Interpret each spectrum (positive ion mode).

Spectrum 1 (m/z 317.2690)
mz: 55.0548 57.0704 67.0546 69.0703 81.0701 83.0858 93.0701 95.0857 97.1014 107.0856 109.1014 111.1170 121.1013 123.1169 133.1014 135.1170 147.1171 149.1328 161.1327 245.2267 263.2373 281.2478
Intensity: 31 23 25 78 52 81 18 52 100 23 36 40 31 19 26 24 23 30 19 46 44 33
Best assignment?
[M+H]+ of C18H36O4; probably 9,10-Dihydroxystearic acid, CCCCCCCCC(O)C(O)CCCCCCCC(=O)O or a near isomer. Class: Fatty Acyls. tR 4.3 min.
Assigned peaks: 55.0548 C4H7+; 57.0704 C4H9+; 67.0546 C5H7+; 69.0703 C5H9+; 81.0701 C6H9+; 83.0858 C6H11+; 93.0701 C7H9+; 95.0857 C7H11+; 97.1014 C7H13+; 107.0856 C8H11+; 109.1014 C8H13+; 111.1170 C8H15+; 121.1013 C9H13+; 123.1169 C9H15+; 133.1014 C10H13+; 135.1170 C10H15+; 147.1171 C11H15+; 149.1328 C11H17+; 161.1327 C12H17+; 245.2267 C18H29+; 263.2373 C18H31O+; 281.2478 C18H33O2+

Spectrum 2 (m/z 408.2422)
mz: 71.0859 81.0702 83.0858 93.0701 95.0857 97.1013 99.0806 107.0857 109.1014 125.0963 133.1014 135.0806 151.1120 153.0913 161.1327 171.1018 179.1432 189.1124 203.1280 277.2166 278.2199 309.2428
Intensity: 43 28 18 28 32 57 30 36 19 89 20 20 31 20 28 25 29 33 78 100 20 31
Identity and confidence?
C19H38NO6S+; most likely C19H34O6S as [M+NH4]+. No structure assigned. A better scan would help confirm this. tR 4.2 min.
Assigned peaks: 71.0859 C5H11+; 81.0702 C6H9+; 83.0858 C6H11+; 93.0701 C7H9+; 95.0857 C7H11+; 97.1013 C7H13+; 99.0806 C6H11O+; 107.0857 C8H11+; 109.1014 C8H13+; 125.0963 C8H13O+; 133.1014 C10H13+; 135.0806 C9H11O+; 151.1120 C10H15O+; 153.0913 C9H13O2+; 161.1327 C12H17+; 171.1018 C9H15O3+; 179.1432 C12H19O+; 189.1124 C9H17O4+; 203.1280 C10H19O4+; 277.2166 C18H29O2+; 309.2428 C19H33O3+

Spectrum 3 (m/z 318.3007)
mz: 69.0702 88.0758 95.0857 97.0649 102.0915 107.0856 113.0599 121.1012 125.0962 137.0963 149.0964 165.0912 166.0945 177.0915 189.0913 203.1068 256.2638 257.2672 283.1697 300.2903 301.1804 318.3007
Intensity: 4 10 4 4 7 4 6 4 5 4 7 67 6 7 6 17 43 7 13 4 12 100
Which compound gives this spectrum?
The ion is C18H40NO3+. tR 4.2 min.

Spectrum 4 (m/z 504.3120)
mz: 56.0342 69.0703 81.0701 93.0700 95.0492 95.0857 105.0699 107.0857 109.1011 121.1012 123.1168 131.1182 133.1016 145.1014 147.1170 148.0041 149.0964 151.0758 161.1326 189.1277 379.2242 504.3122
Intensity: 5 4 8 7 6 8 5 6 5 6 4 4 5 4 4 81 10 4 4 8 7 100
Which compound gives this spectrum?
Tentatively CSCCNC(=O)CCC(C)C1CCC2C3C(O)CC4CC(O)CCC4(C)C3CC(O)C12C or a related isomer (C27H47NO4S, [M+Na]+). Another ion of the same compound would help confirm this. tR 4.2 min.
Assigned peaks: 69.0703 C5H9+; 81.0701 C6H9+; 93.0700 C7H9+; 95.0492 C6H7O+; 95.0857 C7H11+; 105.0699 C8H9+; 107.0857 C8H11+; 109.1011 C8H13+; 121.1012 C9H13+; 123.1168 C9H15+; 133.1016 C10H13+; 145.1014 C11H13+; 147.1170 C11H15+; 149.0964 C10H13O+; 151.0758 C9H11O2+; 161.1326 C12H17+; 189.1277 C13H17O+; 504.3122 C27H47NNaO4S+ (precursor)

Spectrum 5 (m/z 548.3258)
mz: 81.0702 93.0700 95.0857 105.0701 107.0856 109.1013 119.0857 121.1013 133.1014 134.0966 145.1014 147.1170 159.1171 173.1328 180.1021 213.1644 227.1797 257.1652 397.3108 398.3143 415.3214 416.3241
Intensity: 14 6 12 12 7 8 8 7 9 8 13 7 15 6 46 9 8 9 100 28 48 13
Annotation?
The ion is C27H50NO8S+. tR 4.2 min.

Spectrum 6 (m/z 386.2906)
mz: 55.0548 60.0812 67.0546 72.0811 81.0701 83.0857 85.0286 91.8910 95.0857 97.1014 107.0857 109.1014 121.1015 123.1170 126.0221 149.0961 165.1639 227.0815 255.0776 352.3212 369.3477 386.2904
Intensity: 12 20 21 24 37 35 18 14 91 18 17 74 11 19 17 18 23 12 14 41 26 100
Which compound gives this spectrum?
The ion is C21H40NO5+. A better scan would help confirm this. tR 4.2 min.
Assigned peaks: 55.0548 C4H7+; 60.0812 C3H10N+; 67.0546 C5H7+; 72.0811 C4H10N+; 81.0701 C6H9+; 83.0857 C6H11+; 85.0286 C4H5O2+; 95.0857 C7H11+; 97.1014 C7H13+; 107.0857 C8H11+; 109.1014 C8H13+; 121.1015 C9H13+; 123.1170 C9H15+; 149.0961 C10H13O+; 165.1639 C12H21+; 386.2904 C21H40NO5+ (precursor)

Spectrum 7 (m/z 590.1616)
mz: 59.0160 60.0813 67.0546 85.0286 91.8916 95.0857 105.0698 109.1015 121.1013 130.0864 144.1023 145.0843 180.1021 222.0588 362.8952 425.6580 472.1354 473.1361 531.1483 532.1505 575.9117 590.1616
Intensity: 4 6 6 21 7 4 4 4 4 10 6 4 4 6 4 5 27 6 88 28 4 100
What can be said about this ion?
Fragments with one fitting formula: 144.1023 C7H14NO2+, 130.0864 C6H12NO2+, 85.0286 C4H5O2+, 67.0546 C5H7+, 60.0813 C3H10N+. Commonly read as 85.0286 (the acylcarnitine marker), though other structures fit. Formula: undetermined. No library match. tR 4.2 min.

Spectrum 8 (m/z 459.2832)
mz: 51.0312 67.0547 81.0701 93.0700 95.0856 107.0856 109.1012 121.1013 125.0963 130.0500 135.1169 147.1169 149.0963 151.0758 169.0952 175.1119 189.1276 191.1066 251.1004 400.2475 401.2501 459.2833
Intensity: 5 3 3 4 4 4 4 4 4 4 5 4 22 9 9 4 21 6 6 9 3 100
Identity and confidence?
Fragments with one fitting formula: 151.0758 C9H11O2+, 149.0963 C10H13O+, 147.1169 C11H15+, 135.1169 C10H15+, 130.0500 C5H8NO3+, 125.0963 C8H13O+, 121.1013 C9H13+, 109.1012 C8H13+, 107.0856 C8H11+, 95.0856 C7H11+, 93.0700 C7H9+, 81.0701 C6H9+, 67.0547 C5H7+. Ranked ion formulas (unconfirmed): C24H40N2NaO5+ (score 0.15, explains 92%). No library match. tR 4.2 min.

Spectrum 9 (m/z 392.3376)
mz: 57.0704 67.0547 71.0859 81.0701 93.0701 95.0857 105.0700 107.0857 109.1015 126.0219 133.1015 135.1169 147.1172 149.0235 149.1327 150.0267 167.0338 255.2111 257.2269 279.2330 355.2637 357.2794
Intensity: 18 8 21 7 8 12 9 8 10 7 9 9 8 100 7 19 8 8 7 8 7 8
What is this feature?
Fragments with one fitting formula: 149.1327 C11H17+, 147.1172 C11H15+, 135.1169 C10H15+, 133.1015 C10H13+, 109.1015 C8H13+, 107.0857 C8H11+, 105.0700 C8H9+, 95.0857 C7H11+, 93.0701 C7H9+, 81.0701 C6H9+, 71.0859 C5H11+, 67.0547 C5H7+, 57.0704 C4H9+. Formula: undetermined. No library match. tR 4.2 min.

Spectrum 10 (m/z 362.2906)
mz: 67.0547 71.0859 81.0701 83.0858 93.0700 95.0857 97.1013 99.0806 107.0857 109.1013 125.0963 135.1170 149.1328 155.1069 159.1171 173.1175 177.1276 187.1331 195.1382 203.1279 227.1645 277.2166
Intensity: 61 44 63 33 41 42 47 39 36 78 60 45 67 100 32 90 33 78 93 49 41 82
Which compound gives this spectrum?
C19H40NO5+; most likely C19H36O5 as [M+NH4]+. No structure assigned. A better scan would help confirm this. tR 4.3 min.
Assigned peaks: 67.0547 C5H7+; 71.0859 C5H11+; 81.0701 C6H9+; 83.0858 C6H11+; 93.0700 C7H9+; 95.0857 C7H11+; 97.1013 C7H13+; 99.0806 C6H11O+; 107.0857 C8H11+; 109.1013 C8H13+; 125.0963 C8H13O+; 135.1170 C10H15+; 149.1328 C11H17+; 155.1069 C9H15O2+; 159.1171 C12H15+; 173.1175 C9H17O3+; 177.1276 C12H17O+; 187.1331 C10H19O3+; 195.1382 C12H19O2+; 203.1279 C10H19O4+; 277.2166 C18H29O2+

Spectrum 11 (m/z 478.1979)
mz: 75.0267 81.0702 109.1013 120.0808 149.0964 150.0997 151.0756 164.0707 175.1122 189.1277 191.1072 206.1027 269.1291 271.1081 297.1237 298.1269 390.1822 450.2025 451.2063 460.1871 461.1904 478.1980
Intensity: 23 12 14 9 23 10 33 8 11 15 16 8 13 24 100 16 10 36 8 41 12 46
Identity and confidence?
Tentative composition C26H28N3O6+. tR 4.2 min.
Assigned peaks: 81.0702 C6H9+; 109.1013 C8H13+; 120.0808 C8H10N+; 149.0964 C10H13O+; 151.0756 C9H11O2+; 164.0707 C9H10NO2+; 175.1122 C12H15O+; 189.1277 C13H17O+; 191.1072 C12H15O2+; 206.1027 C8H16NO5+; 269.1291 C16H17N2O2+; 271.1081 C15H15N2O3+; 297.1237 C17H17N2O3+; 390.1822 C23H24N3O3+; 450.2025 C25H28N3O5+; 460.1871 C26H26N3O5+; 478.1980 C26H28N3O6+ (precursor)

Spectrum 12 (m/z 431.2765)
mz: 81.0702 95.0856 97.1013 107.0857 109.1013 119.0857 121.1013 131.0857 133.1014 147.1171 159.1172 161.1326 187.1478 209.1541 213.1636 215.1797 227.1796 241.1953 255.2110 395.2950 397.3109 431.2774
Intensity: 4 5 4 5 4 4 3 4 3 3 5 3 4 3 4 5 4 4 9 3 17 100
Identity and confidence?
Tentative composition C24H40NaO5+. tR 4.1 min.
Assigned peaks: 81.0702 C6H9+; 95.0856 C7H11+; 97.1013 C7H13+; 107.0857 C8H11+; 109.1013 C8H13+; 119.0857 C9H11+; 121.1013 C9H13+; 131.0857 C10H11+; 133.1014 C10H13+; 147.1171 C11H15+; 159.1172 C12H15+; 161.1326 C12H17+; 187.1478 C14H19+; 209.1541 C13H21O2+; 213.1636 C16H21+; 215.1797 C16H23+; 227.1796 C17H23+; 241.1953 C18H25+; 255.2110 C19H27+; 431.2774 C24H40NaO5+ (precursor)

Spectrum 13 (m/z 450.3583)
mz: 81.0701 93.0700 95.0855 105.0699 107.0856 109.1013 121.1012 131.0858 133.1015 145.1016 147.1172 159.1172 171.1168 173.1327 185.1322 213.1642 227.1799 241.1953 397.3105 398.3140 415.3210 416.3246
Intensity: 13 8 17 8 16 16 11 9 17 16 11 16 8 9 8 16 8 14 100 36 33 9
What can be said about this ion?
C27H48NO4+; most likely C27H44O4 as [M+NH4]+. No structure assigned. tR 4.2 min.
Assigned peaks: 81.0701 C6H9+; 93.0700 C7H9+; 95.0855 C7H11+; 105.0699 C8H9+; 107.0856 C8H11+; 109.1013 C8H13+; 121.1012 C9H13+; 131.0858 C10H11+; 133.1015 C10H13+; 145.1016 C11H13+; 147.1172 C11H15+; 159.1172 C12H15+; 171.1168 C13H15+; 173.1327 C13H17+; 185.1322 C14H17+; 213.1642 C16H21+; 227.1799 C17H23+; 241.1953 C18H25+; 397.3105 C27H41O2+; 415.3210 C27H43O3+
Possible structures for C27H44O4 [M+NH4]+ (probability): 3beta,7alpha-Dihydroxy-5-cholestenoate, CC(CCCC(C)C1CCC2C3C(O)C=C4CC(O)CCC4(C)C3CCC12C)C(=O)O 0.17; CC(CCCC(C)C1CCC2C3=CCC4CC(O)CCC4(C)C3CC(O)C21C)C(=O)O (in silico) 0.03; not listed 0.80

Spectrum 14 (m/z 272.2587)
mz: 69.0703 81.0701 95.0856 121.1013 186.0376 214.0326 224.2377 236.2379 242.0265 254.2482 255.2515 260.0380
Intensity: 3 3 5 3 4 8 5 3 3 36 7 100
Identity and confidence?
C16H34NO2+; most likely C16H33NO2 as [M+H]+. No structure assigned. Much of the strong signal is not assigned to this ion. tR 4.3 min.

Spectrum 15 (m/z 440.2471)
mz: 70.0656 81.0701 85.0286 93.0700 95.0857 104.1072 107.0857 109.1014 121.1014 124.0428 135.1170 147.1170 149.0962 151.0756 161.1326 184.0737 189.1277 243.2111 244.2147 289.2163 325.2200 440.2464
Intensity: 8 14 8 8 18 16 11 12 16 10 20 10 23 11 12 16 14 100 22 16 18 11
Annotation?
Ranked ion formulas (unconfirmed): C23H38NO5S+ (score 0.89, explains 94%). Under C23H38NO5S+: main product ions: 325.2200 C19H33O2S+, 289.2163 C19H29O2+, 243.2111 C18H27+, 189.1277 C13H17O+, 161.1326 C12H17+, 151.0756 C9H11O2+, 149.0962 C10H13O+, 147.1170 C11H15+, 135.1170 C10H15+, 124.0428 C3H10NO2S+, 121.1014 C9H13+, 109.1014 C8H13+, 107.0857 C8H11+, 104.1072 C5H14NO+, 95.0857 C7H11+, 93.0700 C7H9+, 85.0286 C4H5O2+, 81.0701 C6H9+, 70.0656 C4H8N+. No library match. tR 4.2 min.

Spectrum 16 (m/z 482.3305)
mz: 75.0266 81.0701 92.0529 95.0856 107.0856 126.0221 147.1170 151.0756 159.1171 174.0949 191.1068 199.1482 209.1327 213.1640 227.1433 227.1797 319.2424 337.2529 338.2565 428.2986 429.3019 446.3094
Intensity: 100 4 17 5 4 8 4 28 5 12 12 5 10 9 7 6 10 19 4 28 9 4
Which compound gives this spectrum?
Tentatively CSCCNC(=O)CCC(C)C1CCC2C3C(O)CC4CC(O)CCC4(C)C3CC(O)C12C or a related isomer (C27H47NO4S, [M+H]+). tR 4.2 min.
Assigned peaks: 75.0266 C3H7S+; 92.0529 C3H10NS+; 95.0856 C7H11+; 107.0856 C8H11+; 126.0221 C2H8NO3S+; 151.0756 C9H11O2+; 159.1171 C12H15+; 174.0949 C8H16NOS+; 191.1068 C12H15O2+; 199.1482 C15H19+; 209.1327 C16H17+; 213.1640 C16H21+; 227.1433 C16H19O+; 227.1797 C17H23+; 319.2424 C24H31+; 337.2529 C24H33O+; 428.2986 C27H42NOS+; 446.3094 C27H44NO2S+
Possible structures for C27H47NO4S [M+H]+ (probability): CSCCNC(=O)CCC(C)C1CCC2C3C(O)CC4CC(O)CCC4(C)C3CC(O)C12C 0.40; CSCCNC(=O)CCC(C)C1CCC2C3C(O)C(O)C4CC(O)CCC4(C)C3CCC12C 0.13; not listed 0.47

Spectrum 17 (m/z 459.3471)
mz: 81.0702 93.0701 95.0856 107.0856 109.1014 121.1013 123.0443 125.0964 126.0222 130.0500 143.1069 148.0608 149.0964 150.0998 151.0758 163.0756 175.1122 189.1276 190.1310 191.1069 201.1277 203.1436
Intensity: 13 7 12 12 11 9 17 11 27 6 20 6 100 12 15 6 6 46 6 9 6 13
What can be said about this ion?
Tentative composition C29H47O4+. tR 4.2 min.
Assigned peaks: 81.0702 C6H9+; 93.0701 C7H9+; 95.0856 C7H11+; 107.0856 C8H11+; 109.1014 C8H13+; 121.1013 C9H13+; 123.0443 C7H7O2+; 125.0964 C8H13O+; 143.1069 C8H15O2+; 149.0964 C10H13O+; 151.0758 C9H11O2+; 163.0756 C10H11O2+; 175.1122 C12H15O+; 189.1276 C13H17O+; 191.1069 C12H15O2+; 201.1277 C14H17O+; 203.1436 C14H19O+

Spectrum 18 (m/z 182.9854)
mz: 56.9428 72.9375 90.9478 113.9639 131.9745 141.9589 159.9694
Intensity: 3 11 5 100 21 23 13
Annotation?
Reads as inorganic or metal-containing ion. tR 4.3 min.

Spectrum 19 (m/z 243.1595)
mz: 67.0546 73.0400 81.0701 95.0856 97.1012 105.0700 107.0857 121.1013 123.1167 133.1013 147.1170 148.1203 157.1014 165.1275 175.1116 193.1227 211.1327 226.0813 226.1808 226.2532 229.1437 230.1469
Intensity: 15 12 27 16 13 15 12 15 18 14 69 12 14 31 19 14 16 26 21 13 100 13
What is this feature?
A weak lead: FA 12:2;O2 methyl ester, C13H22O4, [M+H]+. tR 4.3 min.
Assigned peaks: 67.0546 C5H7+; 81.0701 C6H9+; 95.0856 C7H11+; 97.1012 C7H13+; 105.0700 C8H9+; 107.0857 C8H11+; 121.1013 C9H13+; 123.1167 C9H15+; 133.1013 C10H13+; 147.1170 C11H15+; 157.1014 C12H13+; 165.1275 C11H17O+; 175.1116 C12H15O+; 193.1227 C12H17O2+; 211.1327 C12H19O3+; 229.1437 C12H21O4+

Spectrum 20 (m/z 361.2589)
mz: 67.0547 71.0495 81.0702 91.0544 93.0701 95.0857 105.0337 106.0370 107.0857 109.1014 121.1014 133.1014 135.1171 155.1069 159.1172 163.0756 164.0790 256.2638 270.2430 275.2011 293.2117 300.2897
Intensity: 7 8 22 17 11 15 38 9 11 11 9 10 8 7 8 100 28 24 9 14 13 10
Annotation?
A weak lead: FA 18:1;O4 methyl ester, C19H36O6, [M+H]+. tR 4.2 min.
Assigned peaks: 67.0547 C5H7+; 71.0495 C4H7O+; 81.0702 C6H9+; 91.0544 C7H7+; 93.0701 C7H9+; 95.0857 C7H11+; 105.0337 C7H5O+; 107.0857 C8H11+; 109.1014 C8H13+; 121.1014 C9H13+; 133.1014 C10H13+; 135.1171 C10H15+; 155.1069 C9H15O2+; 159.1172 C12H15+; 163.0756 C10H11O2+; 275.2011 C18H27O2+; 293.2117 C18H29O3+

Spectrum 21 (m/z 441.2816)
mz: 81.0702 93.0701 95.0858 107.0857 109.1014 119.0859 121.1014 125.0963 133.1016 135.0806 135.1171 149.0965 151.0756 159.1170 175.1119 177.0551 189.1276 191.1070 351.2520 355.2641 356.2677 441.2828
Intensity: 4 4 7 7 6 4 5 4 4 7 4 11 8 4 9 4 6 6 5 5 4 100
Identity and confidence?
Fragments with one fitting formula: 159.1170 C12H15+, 151.0756 C9H11O2+, 149.0965 C10H13O+, 135.1171 C10H15+, 135.0806 C9H11O+, 133.1016 C10H13+, 125.0963 C8H13O+, 121.1014 C9H13+, 119.0859 C9H11+, 109.1014 C8H13+, 107.0857 C8H11+, 95.0858 C7H11+, 93.0701 C7H9+, 81.0702 C6H9+. Formula: undetermined. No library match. tR 4.1 min.

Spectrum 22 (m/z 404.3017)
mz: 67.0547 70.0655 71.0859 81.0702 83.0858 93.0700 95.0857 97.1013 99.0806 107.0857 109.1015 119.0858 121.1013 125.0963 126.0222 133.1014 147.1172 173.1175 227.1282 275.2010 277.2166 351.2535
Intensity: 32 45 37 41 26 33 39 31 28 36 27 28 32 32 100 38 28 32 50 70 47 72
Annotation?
The ion is C21H42NO6+. A better scan would help confirm this. tR 4.2 min.
Assigned peaks: 67.0547 C5H7+; 71.0859 C5H11+; 81.0702 C6H9+; 83.0858 C6H11+; 93.0700 C7H9+; 95.0857 C7H11+; 97.1013 C7H13+; 99.0806 C6H11O+; 107.0857 C8H11+; 109.1015 C8H13+; 119.0858 C9H11+; 121.1013 C9H13+; 125.0963 C8H13O+; 133.1014 C10H13+; 147.1172 C11H15+; 173.1175 C9H17O3+; 275.2010 C18H27O2+; 277.2166 C18H29O2+; 351.2535 C21H35O4+

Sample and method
Source: Mus musculus
Acquired on: Q Exactive
Study design: Pregnant mouse dams were given ampicillin or PBS either before delivery (antepartum) or after birth (postpartum). Fecal and serum samples from dams and infants were profiled by untargeted LC-MS/MS over time to see how maternal antibiotics change the metabolome.
Run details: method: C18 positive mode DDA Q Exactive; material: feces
Dataset: Maternal Infant Mouse Antibiotics
Tags: antibiotics, milk
Accession: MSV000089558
